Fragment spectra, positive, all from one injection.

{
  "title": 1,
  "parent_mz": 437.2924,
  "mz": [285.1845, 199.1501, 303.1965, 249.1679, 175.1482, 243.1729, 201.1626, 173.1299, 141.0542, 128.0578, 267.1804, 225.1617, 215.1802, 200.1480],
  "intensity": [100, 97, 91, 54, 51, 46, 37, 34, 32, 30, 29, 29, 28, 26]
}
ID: Fragments with one fitting formula: 141.0542 C7H9O3+. tR 4.6 min.

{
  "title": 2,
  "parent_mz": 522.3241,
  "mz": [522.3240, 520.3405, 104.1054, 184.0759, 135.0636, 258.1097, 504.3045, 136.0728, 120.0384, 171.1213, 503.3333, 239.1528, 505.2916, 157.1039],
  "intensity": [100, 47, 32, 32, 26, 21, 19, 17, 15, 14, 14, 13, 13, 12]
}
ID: Unknown. tR 4.6 min.

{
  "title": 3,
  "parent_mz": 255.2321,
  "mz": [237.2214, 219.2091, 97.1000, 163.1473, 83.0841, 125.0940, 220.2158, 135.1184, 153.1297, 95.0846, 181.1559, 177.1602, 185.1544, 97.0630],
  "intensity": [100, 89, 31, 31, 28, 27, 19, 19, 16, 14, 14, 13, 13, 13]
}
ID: Composition C16H31O2+; not identified further. This scan alone may not settle the call. tR 4.8 min.
Peaks:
- 95.0846 = C7H11+ loss of C9H20O2
- 97.1000 = C7H13+ loss of C9H18O2
- 219.2091 = C16H27+ loss of 2 H2O
- 237.2214 = C16H29O+ loss of H2O

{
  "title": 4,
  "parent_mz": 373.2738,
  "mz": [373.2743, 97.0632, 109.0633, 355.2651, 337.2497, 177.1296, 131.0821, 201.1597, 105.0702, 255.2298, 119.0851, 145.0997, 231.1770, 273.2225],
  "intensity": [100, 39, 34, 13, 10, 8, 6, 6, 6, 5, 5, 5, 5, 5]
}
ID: Best ion formula, uncertain: C24H37O3+. tR 4.9 min.

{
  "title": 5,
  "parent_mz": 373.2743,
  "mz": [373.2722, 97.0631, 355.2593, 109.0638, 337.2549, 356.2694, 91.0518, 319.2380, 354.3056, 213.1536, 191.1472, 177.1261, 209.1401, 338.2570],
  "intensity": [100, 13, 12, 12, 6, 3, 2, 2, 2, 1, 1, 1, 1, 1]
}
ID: Composition C24H37O3+; not identified further. This scan alone may not settle the call. tR 4.9 min.

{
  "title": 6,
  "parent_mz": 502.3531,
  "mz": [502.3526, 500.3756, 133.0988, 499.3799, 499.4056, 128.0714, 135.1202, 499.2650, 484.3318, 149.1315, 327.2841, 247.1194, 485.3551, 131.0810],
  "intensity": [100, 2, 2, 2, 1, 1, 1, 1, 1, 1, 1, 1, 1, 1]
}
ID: Fragments with one fitting formula: 149.1315 C11H17+, 131.0810 C5H11N2O2+. tR 4.9 min.

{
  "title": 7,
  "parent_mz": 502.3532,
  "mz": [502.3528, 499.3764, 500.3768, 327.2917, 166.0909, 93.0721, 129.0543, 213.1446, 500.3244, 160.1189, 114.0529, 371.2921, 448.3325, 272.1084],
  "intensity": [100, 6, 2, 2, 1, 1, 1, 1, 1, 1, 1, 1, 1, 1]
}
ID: Fragments with one fitting formula: 129.0543 C6H9O3+. tR 5.0 min.

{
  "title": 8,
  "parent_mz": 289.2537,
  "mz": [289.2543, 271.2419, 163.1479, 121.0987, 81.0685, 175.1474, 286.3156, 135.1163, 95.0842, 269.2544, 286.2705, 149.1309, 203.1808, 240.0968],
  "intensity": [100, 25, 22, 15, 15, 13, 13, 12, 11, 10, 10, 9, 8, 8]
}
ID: Mass differences fit H2O to 271.2419. Fragments with one fitting formula: 163.1479 C12H19+, 135.1163 C10H15+. tR 5.0 min.

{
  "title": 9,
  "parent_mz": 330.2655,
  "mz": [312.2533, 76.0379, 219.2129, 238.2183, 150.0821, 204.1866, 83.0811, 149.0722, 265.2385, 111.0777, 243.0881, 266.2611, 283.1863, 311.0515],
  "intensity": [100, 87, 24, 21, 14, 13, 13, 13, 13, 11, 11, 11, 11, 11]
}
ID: Mass differences fit H2O to 312.2533. tR 5.0 min.

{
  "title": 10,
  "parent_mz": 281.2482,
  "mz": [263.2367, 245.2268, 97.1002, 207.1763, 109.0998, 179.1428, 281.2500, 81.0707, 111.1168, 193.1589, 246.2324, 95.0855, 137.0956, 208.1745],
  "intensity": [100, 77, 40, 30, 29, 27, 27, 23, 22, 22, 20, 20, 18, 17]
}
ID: Best ion formula, uncertain: C18H33O2+. Class: Fatty Acyls. tR 5.0 min.
Peaks:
- 95.0855 = C7H11+ loss of C11H22O2
- 97.1002 = C7H13+ loss of C11H20O2
- 109.0998 = C8H13+ loss of C10H20O2
- 111.1168 = C8H15+ loss of C10H18O2
- 137.0956 = C9H13O+ loss of C9H20O
- 179.1428 = C12H19O+ loss of C6H14O
- 193.1589 = C13H21O+ loss of C5H12O
- 263.2367 = C18H31O+ loss of H2O

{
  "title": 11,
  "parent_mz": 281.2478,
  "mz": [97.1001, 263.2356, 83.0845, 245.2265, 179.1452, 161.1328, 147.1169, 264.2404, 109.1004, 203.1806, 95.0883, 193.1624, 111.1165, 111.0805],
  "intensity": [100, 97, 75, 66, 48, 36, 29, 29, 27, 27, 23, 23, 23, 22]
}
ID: A weak lead: FA 18:2, C18H32O2, [M+H]+. tR 5.0 min.
Peaks:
- 83.0845 = C6H11+ loss of C12H22O2
- 97.1001 = C7H13+ loss of C11H20O2
- 109.1004 = C8H13+ loss of C10H20O2
- 111.0805 = C7H11O+ loss of C11H22O
- 111.1165 = C8H15+ loss of C10H18O2
- 147.1169 = C11H15+ loss of C7H18O2
- 245.2265 = C18H29+ loss of 2 H2O
- 263.2356 = C18H31O+ loss of H2O

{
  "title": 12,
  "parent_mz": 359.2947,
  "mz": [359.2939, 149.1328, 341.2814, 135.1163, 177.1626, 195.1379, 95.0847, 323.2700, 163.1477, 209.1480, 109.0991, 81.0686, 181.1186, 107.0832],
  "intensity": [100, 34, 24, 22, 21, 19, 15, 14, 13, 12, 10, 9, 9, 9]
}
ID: C24H39O2+; most likely C24H38O2 as [M+H]+. No structure assigned. tR 5.1 min.
Peaks:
- 81.0686 = C6H9+
- 95.0847 = C7H11+
- 135.1163 = C10H15+
- 149.1328 = C11H17+
- 163.1477 = C12H19+ loss of C12H20O2
- 177.1626 = C13H21+ loss of C11H18O2
- 195.1379 = C12H19O2+ loss of C12H20
- 341.2814 = C24H37O+ loss of H2O
- 359.2939 = precursor
Structure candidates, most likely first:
- 5beta-Chol-2-en-24-oic Acid, CC(CCC(=O)O)C1CCC2C3CCC4CC=CCC4(C)C3CCC12C as [M+H]+, p=9%
- Lithocholic acid, CC(CCC(=O)O)C1CCC2C3CCC4CC(O)CCC4(C)C3CCC12C as [M+H-H2O]+, p=6%
- something else, p=85%

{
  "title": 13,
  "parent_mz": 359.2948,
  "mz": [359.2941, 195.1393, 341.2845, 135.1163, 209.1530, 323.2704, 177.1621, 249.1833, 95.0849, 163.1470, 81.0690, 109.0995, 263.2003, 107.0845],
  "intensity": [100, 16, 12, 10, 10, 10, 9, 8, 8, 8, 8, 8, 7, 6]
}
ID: [M+H-H2O]+ of C24H40O3; best candidate, uncertain: Lithocholic acid, CC(CCC(=O)O)C1CCC2C3CCC4CC(O)CCC4(C)C3CCC12C. Class: Steroids and steroid derivatives. tR 5.1 min.
Peaks:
- 81.0690 = C6H9+
- 95.0849 = C7H11+
- 107.0845 = C8H11+
- 135.1163 = C10H15+
- 163.1470 = C12H19+ loss of C12H20O2
- 177.1621 = C13H21+ loss of C11H18O2
- 209.1530 = C13H21O2+ loss of C11H18
- 249.1833 = C16H25O2+ loss of C8H14
- 263.2003 = C17H27O2+ loss of C7H12
- 359.2941 = precursor
Structure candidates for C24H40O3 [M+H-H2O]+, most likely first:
- Lithocholic acid, CC(CCC(=O)O)C1CCC2C3CCC4CC(O)CCC4(C)C3CCC12C, p=52%
- CC(CCC(=O)O)C1CCC2C3CCC4(O)CCCCC4(C)C3CCC12C, p=4%
- CC(CCC(=O)O)C1CCC2C3CCC4CCCC(O)C4(C)C3CCC12C, p=4%
- something else, p=40%

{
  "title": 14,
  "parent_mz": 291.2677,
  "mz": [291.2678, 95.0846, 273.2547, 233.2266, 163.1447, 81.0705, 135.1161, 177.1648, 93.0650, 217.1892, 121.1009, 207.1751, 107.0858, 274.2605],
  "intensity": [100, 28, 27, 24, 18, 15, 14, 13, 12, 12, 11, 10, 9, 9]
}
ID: Composition C20H35O+; not identified further. tR 5.1 min.

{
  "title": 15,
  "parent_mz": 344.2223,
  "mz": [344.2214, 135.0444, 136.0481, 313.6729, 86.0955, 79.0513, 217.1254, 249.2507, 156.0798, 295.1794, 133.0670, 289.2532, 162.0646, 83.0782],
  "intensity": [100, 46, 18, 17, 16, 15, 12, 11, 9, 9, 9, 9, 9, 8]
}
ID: C21H30NO3+; most likely C21H29NO3 as [M+H]+. No structure assigned. tR 5.2 min.

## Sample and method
Species: Homo sapiens
Instrument: maXis
Study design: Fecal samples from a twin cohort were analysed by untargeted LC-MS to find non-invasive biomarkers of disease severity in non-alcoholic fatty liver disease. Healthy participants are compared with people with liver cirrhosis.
Extract: methanol-water (1:1)
Clinical group: healthy
Material: feces
Method: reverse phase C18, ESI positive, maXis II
Study: twin study
Repository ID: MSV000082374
